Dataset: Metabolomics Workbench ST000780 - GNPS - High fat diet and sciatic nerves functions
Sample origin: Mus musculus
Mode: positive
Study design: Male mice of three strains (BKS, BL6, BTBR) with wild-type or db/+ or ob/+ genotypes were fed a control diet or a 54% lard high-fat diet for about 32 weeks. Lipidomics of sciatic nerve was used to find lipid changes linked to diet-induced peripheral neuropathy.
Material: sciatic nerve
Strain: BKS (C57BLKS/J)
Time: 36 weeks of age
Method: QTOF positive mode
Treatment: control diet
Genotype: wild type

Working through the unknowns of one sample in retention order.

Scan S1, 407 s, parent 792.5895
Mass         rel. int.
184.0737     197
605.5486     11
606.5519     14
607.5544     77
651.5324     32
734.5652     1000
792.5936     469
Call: Likely the lipid PC O-38:6 (C46H82NO7P, [M+H]+).
Peak assignments: m/z 792.5936 C46H83NO7P+ precursor; m/z 734.5652 C44H79O6P+•; m/z 184.0737 C5H15NO4P+

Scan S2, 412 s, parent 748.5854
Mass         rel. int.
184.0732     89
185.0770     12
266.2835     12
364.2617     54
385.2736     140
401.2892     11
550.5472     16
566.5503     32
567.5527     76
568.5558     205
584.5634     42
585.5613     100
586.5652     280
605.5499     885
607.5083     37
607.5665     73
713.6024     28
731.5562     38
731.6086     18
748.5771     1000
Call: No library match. Ranked ion formulas (unconfirmed): C41H83NO8P+ 0.64. Top candidate: [M+H]+ of C41H82NO8P. If C41H83NO8P+: fragments: 731.5562 C41H80O8P+, 607.5665 C39H75O4+, 607.5083 C34H72O6P+, 605.5499 C39H73O4+, 585.5613 C40H73O2+, 584.5634 C36H74NO4+, 567.5527 C40H71O+, 184.0732 C5H15NO4P+.

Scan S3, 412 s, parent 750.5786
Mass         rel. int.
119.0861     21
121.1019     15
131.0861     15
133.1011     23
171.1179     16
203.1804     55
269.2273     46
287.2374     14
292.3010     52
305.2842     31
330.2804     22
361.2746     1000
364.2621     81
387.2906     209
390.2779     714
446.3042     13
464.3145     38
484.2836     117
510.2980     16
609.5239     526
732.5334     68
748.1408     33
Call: Likely the lipid HexCer 36:1;O2 (C42H81NO8, [M+Na]+). This ion alone may not settle the call.
Peak assignments: m/z 387.2906 C25H39O3+; m/z 361.2746 C23H37O3+; m/z 292.3010 C20H38N+; m/z 269.2273 C20H29+; m/z 203.1804 C15H23+

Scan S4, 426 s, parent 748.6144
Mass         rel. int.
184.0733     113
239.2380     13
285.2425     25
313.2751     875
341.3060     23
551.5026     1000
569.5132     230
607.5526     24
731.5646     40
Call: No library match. Ranked ion formulas (unconfirmed): C42H87NO7P+ 0.33.

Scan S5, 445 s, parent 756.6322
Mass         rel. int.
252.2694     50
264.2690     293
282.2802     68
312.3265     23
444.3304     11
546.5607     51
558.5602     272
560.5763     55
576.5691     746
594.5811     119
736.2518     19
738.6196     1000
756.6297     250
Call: Ion formula C44H86NO8+; adduct and structure open. Likely class: Sphingolipids.
Peak assignments: m/z 756.6297 C44H86NO8+ precursor; m/z 594.5811 C38H76NO3+; m/z 576.5691 C38H74NO2+; m/z 560.5763 C38H74NO+; m/z 558.5602 C38H72NO+; m/z 546.5607 C37H72NO+; m/z 282.2802 C18H36NO+; m/z 264.2690 C18H34N+; m/z 252.2694 C17H34N+

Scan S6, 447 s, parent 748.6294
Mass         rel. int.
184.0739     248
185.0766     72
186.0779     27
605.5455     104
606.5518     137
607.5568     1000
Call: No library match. Ranked ion formulas (unconfirmed): C41H87N3O6P+ 0.18.

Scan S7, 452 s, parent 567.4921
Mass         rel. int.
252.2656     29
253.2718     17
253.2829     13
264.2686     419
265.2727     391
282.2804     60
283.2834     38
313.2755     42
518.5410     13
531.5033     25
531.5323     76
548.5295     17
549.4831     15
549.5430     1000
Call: Ion formula C35H67O5+; adduct and structure open. Some main peaks are unassigned, so the spectrum may be mixed.

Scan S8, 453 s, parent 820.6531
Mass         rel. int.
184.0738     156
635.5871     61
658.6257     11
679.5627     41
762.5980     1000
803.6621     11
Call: Tentative composition C49H91NO6P+. This ion alone may not settle the call.
Peak assignments: m/z 762.5980 C46H83O6P+•; m/z 184.0738 C5H15NO4P+

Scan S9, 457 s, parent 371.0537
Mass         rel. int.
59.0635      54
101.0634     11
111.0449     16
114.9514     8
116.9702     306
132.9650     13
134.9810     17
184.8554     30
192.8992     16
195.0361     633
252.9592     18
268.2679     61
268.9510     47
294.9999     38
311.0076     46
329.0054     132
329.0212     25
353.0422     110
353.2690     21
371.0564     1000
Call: Reads as metal adduct ion.

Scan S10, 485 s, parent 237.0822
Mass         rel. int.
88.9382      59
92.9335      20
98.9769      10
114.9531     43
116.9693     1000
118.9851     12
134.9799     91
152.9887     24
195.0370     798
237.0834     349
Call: Likely calcium adduct ion: CaC8H21O3S+.

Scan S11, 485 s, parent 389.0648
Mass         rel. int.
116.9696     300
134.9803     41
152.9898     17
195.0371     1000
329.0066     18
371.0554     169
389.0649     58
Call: The ion at 195.0371 would be the monomer if this is a proton-bound dimer. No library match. Ranked ion formulas (unconfirmed): C19H13F3N2O2P+ 0.47. Precursor loses H2O to 371.0554.

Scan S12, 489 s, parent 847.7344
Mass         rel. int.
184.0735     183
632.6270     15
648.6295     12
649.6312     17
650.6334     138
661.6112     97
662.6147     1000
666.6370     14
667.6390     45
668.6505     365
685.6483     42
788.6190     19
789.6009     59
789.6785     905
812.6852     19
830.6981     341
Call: Tentative composition C48H99N2O9+. This ion alone may not settle the call.
Peak assignments: m/z 789.6785 C46H93O9+ (C2H6N2 lost); m/z 668.6505 C46H84O2+•; m/z 661.6112 C38H81N2O6+; m/z 184.0735 C9H12O4+•

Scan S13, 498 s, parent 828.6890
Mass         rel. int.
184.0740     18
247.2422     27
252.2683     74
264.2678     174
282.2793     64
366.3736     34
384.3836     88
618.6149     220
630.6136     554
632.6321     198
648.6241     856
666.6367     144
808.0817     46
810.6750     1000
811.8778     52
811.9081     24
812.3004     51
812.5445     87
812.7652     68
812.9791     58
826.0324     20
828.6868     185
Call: Ion formula C48H94NO9+; adduct and structure open.
Peak assignments: m/z 828.6868 C48H94NO9+ precursor; m/z 666.6367 C42H84NO4+; m/z 648.6241 C46H80O+•; m/z 632.6321 C42H82NO2+; m/z 630.6136 C46H78+•; m/z 384.3836 C24H50NO2+; m/z 282.2793 C18H36NO+; m/z 264.2678 C18H34N+; m/z 252.2683 C17H34N+

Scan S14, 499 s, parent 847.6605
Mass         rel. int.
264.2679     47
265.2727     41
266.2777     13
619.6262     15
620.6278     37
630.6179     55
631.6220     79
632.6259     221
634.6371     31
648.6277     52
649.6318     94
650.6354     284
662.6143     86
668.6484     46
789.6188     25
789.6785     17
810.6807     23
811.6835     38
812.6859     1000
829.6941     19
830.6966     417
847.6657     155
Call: Tentative composition C49H92NaO9+. This ion alone may not settle the call. Some main peaks are unassigned, so the spectrum may be mixed.

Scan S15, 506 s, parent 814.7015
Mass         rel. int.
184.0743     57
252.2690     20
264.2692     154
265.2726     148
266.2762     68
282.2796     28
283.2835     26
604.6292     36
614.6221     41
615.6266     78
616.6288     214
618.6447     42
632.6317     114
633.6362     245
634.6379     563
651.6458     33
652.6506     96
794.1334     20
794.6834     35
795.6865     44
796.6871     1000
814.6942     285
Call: Tentative composition C48H94NO8+. What was isolated is the M+2 isotope of that ion.

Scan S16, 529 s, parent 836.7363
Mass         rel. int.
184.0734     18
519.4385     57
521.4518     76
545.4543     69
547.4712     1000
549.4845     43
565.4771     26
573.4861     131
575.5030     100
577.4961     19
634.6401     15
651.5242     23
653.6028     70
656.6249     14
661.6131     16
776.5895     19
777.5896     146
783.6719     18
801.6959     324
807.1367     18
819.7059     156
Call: Tentative composition C51H98NO7+.
Peak assignments: m/z 819.7059 C51H95O7+ (NH3 lost); m/z 801.6959 C51H93O6+ (H2O + NH3 lost); m/z 575.5030 C37H67O4+; m/z 547.4712 C35H63O4+; m/z 519.4385 C33H59O4+

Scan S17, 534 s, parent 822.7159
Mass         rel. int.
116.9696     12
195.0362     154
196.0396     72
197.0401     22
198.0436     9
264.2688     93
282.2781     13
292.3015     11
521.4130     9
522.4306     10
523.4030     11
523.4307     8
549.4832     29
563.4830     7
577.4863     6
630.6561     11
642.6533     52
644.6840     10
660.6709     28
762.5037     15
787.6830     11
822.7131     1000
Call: Tentative composition C50H96NO7+.

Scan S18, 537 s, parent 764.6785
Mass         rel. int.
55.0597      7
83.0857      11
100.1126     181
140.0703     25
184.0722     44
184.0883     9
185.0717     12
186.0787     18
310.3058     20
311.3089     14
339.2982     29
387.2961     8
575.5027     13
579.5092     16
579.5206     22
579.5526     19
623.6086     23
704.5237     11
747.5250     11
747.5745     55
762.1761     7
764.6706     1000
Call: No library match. No confident formula. Small ions: 100.1126 C6H14N+, 83.0857 C6H11+.

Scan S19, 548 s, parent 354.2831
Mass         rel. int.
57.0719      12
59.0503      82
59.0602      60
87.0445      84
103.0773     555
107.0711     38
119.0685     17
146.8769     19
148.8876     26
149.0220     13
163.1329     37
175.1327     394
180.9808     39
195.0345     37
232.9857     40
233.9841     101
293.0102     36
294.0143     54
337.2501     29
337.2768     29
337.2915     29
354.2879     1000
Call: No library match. No confident formula. Small ions: 163.1329 C8H19O3+, 107.0711 C4H11O3+, 87.0445 C4H7O2+, 59.0602 C2H7N2+, 59.0503 C3H7O+.

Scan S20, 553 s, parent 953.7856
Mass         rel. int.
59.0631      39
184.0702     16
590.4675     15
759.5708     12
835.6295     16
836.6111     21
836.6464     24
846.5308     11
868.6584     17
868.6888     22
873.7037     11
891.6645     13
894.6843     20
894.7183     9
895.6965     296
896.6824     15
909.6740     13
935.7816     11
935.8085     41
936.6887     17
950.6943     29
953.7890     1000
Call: Tentative composition C59H105N2O7+. This ion alone may not settle the call.

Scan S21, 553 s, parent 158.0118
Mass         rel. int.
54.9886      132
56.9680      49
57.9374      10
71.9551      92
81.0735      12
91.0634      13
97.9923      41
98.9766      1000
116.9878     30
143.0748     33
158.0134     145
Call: Reads as inorganic or metal-containing ion.

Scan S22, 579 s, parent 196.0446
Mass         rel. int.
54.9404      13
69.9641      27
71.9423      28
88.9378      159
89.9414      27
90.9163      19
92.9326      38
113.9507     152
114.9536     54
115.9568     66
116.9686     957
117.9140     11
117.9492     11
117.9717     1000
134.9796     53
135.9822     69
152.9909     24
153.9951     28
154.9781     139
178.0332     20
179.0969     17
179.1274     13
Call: Reads as inorganic or metal-containing ion.
